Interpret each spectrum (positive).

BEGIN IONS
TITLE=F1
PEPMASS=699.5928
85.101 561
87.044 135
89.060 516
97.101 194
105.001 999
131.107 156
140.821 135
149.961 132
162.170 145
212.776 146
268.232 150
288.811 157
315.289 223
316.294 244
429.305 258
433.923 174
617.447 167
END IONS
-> No confident match or formula. RT = 1.6 min Collision energy 35.

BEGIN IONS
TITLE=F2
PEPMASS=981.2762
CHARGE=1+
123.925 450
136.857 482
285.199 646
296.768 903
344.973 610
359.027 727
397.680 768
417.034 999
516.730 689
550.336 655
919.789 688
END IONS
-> Reads as siloxane background ion. This scan alone may not settle the call. (p = 0.93). RT = 1.6 min Collision energy 35.

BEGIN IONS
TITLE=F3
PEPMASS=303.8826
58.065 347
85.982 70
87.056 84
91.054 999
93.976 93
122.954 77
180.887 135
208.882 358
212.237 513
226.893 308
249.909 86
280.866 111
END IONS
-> No annotation. The spectrum may be mixed. RT = 0.8 min Collision energy 35.

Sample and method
Sample origin: Homo sapiens
Mass spectrometer: Obitrap ID-X Tribrid
Study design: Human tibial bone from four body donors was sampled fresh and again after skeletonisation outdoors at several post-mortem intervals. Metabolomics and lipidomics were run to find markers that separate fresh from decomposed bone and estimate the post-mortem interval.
Sample: method: HILIC, positive ESI, metabolomics; decomposition stage: Fresh; time: 2-10 days (fresh, pre-placement); material: tibial bone; clinical group: deceased body donor
Project: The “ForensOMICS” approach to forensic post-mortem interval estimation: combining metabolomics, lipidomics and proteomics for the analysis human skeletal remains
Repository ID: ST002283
